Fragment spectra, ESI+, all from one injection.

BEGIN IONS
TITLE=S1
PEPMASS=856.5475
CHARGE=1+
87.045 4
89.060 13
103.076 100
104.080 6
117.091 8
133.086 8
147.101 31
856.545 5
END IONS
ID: Tentatively COCCOCCOCCOCCOCCOCCOCCOCCOCCOCCOCCOCCOCCOCCOCCOCCOCCOCCOC (C38H78O19, [M+NH4]+). Observed at 210 s.
Candidates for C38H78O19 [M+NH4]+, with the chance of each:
0.66 COCCOCCOCCOCCOCCOCCOCCOCCOCCOCCOCCOCCOCCOCCOCCOCCOCCOCCOC
0.34 other
Peak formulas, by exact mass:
89.060: C4H9O2+
103.076: C5H11O2+
117.091: C6H13O2+
133.086: C6H13O3+
147.101: C7H15O3+
856.545: precursor

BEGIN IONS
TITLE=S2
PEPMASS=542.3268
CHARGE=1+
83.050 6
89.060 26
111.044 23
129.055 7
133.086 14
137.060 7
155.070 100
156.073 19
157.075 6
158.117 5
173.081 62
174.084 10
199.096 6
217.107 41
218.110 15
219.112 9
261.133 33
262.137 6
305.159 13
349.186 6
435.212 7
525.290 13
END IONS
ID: Best ion formula, uncertain: C28H49NO7P+. This spectrum alone may not be enough to confirm it. Observed at 210 s.
Peak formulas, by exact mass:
83.050: C5H7O+
111.044: C6H7O2+
129.055: C6H9O3+
137.060: C8H9O2+
158.117: C8H16NO2+
173.081: C8H13O4+
199.096: C10H15O4+

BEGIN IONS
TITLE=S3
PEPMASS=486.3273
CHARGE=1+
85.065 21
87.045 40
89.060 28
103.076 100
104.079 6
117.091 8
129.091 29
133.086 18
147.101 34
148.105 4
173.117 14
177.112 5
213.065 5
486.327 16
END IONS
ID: Tentatively C=CCOCCOCCOCCOCCOCCOCCOCCOCCOCCOC (C22H44O10, [M+NH4]+). Observed at 211 s.
Candidates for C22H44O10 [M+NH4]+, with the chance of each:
0.61 C=CCOCCOCCOCCOCCOCCOCCOCCOCCOCCOC
0.39 other
Peak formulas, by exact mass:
85.065: C5H9O+
87.045: C4H7O2+
89.060: C4H9O2+
103.076: C5H11O2+
117.091: C6H13O2+
129.091: C7H13O2+
133.086: C6H13O3+
147.101: C7H15O3+
173.117: C9H17O3+
177.112: C8H17O4+
486.327: precursor

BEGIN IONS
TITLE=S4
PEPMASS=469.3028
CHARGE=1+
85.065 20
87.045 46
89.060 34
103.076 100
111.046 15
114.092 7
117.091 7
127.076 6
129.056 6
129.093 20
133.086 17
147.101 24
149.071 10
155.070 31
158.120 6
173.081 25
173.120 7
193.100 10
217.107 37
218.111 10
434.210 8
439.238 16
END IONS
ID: Best ion formula, uncertain: C22H45O10+. Another ion of the same compound would help confirm this. Observed at 211 s.
Peak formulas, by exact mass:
85.065: C5H9O+
87.045: C4H7O2+
89.060: C4H9O2+
103.076: C5H11O2+
117.091: C6H13O2+
127.076: C7H11O2+
133.086: C6H13O3+
147.101: C7H15O3+
173.081: C8H13O4+
217.107: C10H17O5+

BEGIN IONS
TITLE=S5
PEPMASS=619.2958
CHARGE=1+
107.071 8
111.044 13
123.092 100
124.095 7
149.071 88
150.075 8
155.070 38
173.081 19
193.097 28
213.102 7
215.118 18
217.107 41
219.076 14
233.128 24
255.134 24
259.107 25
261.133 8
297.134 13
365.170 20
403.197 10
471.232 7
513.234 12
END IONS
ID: By mass alone: 123.092 C7H11N2+, 107.071 C4H11O3+. Observed at 212 s.

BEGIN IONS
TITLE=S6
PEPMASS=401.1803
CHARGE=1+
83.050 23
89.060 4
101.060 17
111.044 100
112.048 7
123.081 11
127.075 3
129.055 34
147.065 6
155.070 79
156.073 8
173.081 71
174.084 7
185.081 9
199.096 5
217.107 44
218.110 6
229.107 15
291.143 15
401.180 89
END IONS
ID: Reads as magnesium adduct ion (MgC13H33N2O8S+). Observed at 212 s.

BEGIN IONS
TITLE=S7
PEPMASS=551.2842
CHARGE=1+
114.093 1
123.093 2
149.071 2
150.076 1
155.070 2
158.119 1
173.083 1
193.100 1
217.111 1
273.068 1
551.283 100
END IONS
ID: Best ion formula, uncertain: C24H48KO11+. Another ion of the same compound would help confirm this. Observed at 212 s.

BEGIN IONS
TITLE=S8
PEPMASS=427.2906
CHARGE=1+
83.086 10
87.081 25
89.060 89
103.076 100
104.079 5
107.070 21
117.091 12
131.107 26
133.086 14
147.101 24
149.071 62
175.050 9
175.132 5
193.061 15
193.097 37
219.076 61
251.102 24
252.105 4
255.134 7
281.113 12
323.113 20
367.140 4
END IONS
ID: Best ion formula, uncertain: C20H43O9+. Observed at 213 s.
Peak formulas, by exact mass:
83.086: C6H11+
87.081: C5H11O+
89.060: C4H9O2+
103.076: C5H11O2+
107.070: C4H11O3+
117.091: C6H13O2+
131.107: C7H15O2+
133.086: C6H13O3+
147.101: C7H15O3+
175.132: C9H19O3+

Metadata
Organism or sample type: Homo sapiens
Acquired on: Q Exactive
Preparation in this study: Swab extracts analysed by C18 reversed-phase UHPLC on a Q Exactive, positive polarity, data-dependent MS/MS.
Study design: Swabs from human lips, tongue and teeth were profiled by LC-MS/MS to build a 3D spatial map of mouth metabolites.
Material: mouth swab
Method: C18 RP-UHPLC, Q Exactive, positive mode
Data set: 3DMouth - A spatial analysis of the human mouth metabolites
